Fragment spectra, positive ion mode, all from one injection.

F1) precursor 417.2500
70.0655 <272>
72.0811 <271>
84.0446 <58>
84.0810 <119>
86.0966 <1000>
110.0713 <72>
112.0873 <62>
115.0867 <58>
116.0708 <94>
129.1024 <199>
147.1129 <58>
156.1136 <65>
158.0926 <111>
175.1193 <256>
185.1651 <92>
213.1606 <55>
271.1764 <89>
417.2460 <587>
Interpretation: Ranked ion formulas (unconfirmed): C22H33N4O4+ (score 0.75, explains 100%). Top candidate: [M+H]+ of C22H32N4O4. Assuming C22H33N4O4+: main product ions: 271.1764 C12H23N4O3+, 213.1606 C11H21N2O2+, 185.1651 C10H21N2O+, 175.1193 C6H15N4O2+, 158.0926 C6H12N3O2+, 156.1136 C7H14N3O+, 147.1129 C6H15N2O2+, 116.0708 C5H10NO2+, 115.0867 C5H11N2O+, 112.0873 C5H10N3+, 110.0713 C5H8N3+, 86.0966 C5H12N+, 84.0810 C5H10N+, 84.0446 C4H6NO+, 72.0811 C4H10N+, 70.0655 C4H8N+. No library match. tR 0.6 min.

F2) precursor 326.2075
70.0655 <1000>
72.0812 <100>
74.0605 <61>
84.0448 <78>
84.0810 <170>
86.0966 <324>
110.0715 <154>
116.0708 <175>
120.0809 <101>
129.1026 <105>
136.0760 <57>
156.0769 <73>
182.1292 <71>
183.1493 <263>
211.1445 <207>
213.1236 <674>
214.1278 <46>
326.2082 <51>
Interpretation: Tentatively Ile-Pro-Pro, CCC(C)C(N)C(=O)N1CCCC1C(=O)N1CCCC1C(=O)O or a related isomer (C16H27N3O4, [M+H]+). Class: Polypeptides. tR 0.6 min.
Fragment ions: 70.0655: C4H8N+ | 72.0812: C4H10N+ | 74.0605: C3H8NO+ | 84.0448: C4H6NO+ | 84.0810: C5H10N+ | 86.0966: C5H12N+ | 110.0715: C5H8N3+ | 116.0708: C5H10NO2+ | 120.0809: C8H10N+ | 136.0760: C8H10NO+ (C8H18N2O3 lost) | 156.0769: C6H10N3O2+ (C10H18O2 lost) | 182.1292: C9H16N3O+ (C7H12O3 lost) | 183.1493: C10H19N2O+ (C6H9NO3 lost) | 211.1445: C11H19N2O2+ (C5H9NO2 lost) | 213.1236: C10H17N2O3+ (C6H11NO lost) | 326.2082: C16H28N3O4+ (precursor)
Ranked candidates for C16H27N3O4 [M+H]+: Ile-Pro-Pro, CCC(C)C(N)C(=O)N1CCCC1C(=O)N1CCCC1C(=O)O 55% | Leu-Pro-Pro, CC(C)CC(N)C(=O)N1CCCC1C(=O)N1CCCC1C(=O)O 13% | not listed 32%

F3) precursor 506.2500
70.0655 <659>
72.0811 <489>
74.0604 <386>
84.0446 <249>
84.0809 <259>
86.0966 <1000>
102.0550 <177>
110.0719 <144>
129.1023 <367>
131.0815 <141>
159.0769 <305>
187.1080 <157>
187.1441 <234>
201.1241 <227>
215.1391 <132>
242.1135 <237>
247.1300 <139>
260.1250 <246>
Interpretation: Small ions: 159.0769 C6H11N2O3+, 131.0815 C5H11N2O2+, 102.0550 C4H8NO2+, 86.0966 C5H12N+, 84.0809 C5H10N+, 84.0446 C4H6NO+, 74.0604 C3H8NO+, 72.0811 C4H10N+, 70.0655 C4H8N+. Ranked ion formulas (unconfirmed): C25H36N3O8+ (score 0.42, explains 97%). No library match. tR 0.5 min.

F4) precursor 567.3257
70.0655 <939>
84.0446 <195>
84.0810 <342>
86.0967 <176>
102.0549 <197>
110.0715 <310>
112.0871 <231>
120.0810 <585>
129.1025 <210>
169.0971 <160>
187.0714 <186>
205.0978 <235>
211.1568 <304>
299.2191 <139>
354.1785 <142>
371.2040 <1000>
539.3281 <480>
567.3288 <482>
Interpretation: Ion formula probably C25H43N8O7+. Another ion of the same compound would help confirm this. tR 0.5 min.
Fragment ions: 70.0655: C4H8N+ | 84.0446: C4H6NO+ | 84.0810: C5H10N+ | 86.0967: C5H12N+ | 102.0549: C4H8NO2+ | 110.0715: C5H8N3+ | 112.0871: C5H10N3+ | 120.0810: C8H10N+ | 169.0971: C8H13N2O2+ | 187.0714: C7H11N2O4+ | 205.0978: C11H13N2O2+ | 299.2191: C13H27N6O2+ | 354.1785: C15H24N5O5+ | 371.2040: C15H27N6O5+ (C10H16N2O2 lost) | 567.3288: C25H43N8O7+ (precursor)

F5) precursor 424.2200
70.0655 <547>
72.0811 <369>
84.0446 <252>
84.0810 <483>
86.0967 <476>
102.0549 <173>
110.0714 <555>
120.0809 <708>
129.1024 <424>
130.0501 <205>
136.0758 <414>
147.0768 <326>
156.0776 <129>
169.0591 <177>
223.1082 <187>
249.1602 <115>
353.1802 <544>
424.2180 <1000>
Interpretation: Small ions: 147.0768 C5H11N2O3+, 136.0758 C8H10NO+, 130.0501 C5H8NO3+, 120.0809 C8H10N+, 110.0714 C5H8N3+, 102.0549 C4H8NO2+, 86.0967 C5H12N+, 84.0810 C5H10N+, 84.0446 C4H6NO+, 72.0811 C4H10N+, 70.0655 C4H8N+. No confident formula. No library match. tR 0.6 min.

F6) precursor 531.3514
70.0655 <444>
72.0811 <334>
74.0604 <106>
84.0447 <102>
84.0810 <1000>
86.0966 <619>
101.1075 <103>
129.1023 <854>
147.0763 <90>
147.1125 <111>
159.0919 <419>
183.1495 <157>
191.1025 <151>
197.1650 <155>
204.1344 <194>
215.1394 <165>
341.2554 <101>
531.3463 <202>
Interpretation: C24H47N6O7+; most likely C24H46N6O7 as [M+H]+. No structure assigned. Class: Carboxylic acids and derivatives. tR 0.5 min.
Fragment ions: 70.0655: C4H8N+ | 72.0811: C4H10N+ | 74.0604: C3H8NO+ | 84.0447: C4H6NO+ | 84.0810: C5H10N+ | 86.0966: C5H12N+ | 101.1075: C5H13N2+ | 147.0763: C5H11N2O3+ | 147.1125: C6H15N2O2+ | 159.0919: C10H11N2+ | 183.1495: C10H19N2O+ | 191.1025: C7H15N2O4+ | 197.1650: C11H21N2O+ | 204.1344: C8H18N3O3+ | 215.1394: C10H19N2O3+ | 341.2554: C17H33N4O3+ (C7H14N2O4 lost) | 531.3463: C24H47N6O7+ (precursor)

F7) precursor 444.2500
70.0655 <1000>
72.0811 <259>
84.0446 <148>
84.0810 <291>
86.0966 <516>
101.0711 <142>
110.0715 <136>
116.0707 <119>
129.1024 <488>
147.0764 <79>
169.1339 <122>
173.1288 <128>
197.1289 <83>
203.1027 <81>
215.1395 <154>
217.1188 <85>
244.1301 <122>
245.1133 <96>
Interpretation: Small ions: 173.1288 C8H17N2O2+, 169.1339 C9H17N2O+, 147.0764 C5H11N2O3+, 116.0707 C5H10NO2+, 110.0715 C5H8N3+, 101.0711 C4H9N2O+, 86.0966 C5H12N+, 84.0810 C5H10N+, 84.0446 C4H6NO+, 72.0811 C4H10N+, 70.0655 C4H8N+. Ranked ion formulas (unconfirmed): C24H34N3O5+ (score 0.23, explains 100%). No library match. tR 0.6 min.

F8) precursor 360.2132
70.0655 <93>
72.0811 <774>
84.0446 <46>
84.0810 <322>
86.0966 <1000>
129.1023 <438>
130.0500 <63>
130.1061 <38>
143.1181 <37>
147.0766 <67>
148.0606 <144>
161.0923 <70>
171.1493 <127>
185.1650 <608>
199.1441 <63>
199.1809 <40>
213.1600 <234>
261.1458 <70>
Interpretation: Tentatively Leu-Val-Glu, CC(C)CC(N)C(=O)NC(C(=O)NC(CCC(=O)O)C(=O)O)C(C)C or a related isomer (C16H29N3O6, [M+H]+). Class: Polypeptides. tR 0.6 min.
Fragment ions: 70.0655: C4H8N+ | 72.0811: C4H10N+ | 84.0446: C4H6NO+ | 84.0810: C5H10N+ | 86.0966: C5H12N+ | 130.0500: C5H8NO3+ | 147.0766: C5H11N2O3+ | 148.0606: C5H10NO4+ | 161.0923: C6H13N2O3+ (C10H17NO3 lost) | 171.1493: C9H19N2O+ (C7H11NO5 lost) | 185.1650: C10H21N2O+ (C6H9NO5 lost) | 199.1441: C10H19N2O2+ (C6H11NO4 lost) | 213.1600: C11H21N2O2+ (C5H9NO4 lost) | 261.1458: C11H21N2O5+ (C5H9NO lost)
Ranked candidates for C16H29N3O6 [M+H]+: Val-Ile-Glu, CCC(C)C(NC(=O)C(N)C(C)C)C(=O)NC(CCC(=O)O)C(=O)O 6% | Leu-Val-Glu, CC(C)CC(N)C(=O)NC(C(=O)NC(CCC(=O)O)C(=O)O)C(C)C 4% | Ile-Val-Glu, CCC(C)C(N)C(=O)NC(C(=O)NC(CCC(=O)O)C(=O)O)C(C)C 4% | not listed 86%

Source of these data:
Sample origin: Mus musculus
MS platform: Q Exactive
Method: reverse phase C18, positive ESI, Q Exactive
Material: jejunum
Extract: methanol-water (1:1)
Study: ABX 3D Mouse Plates 1-16
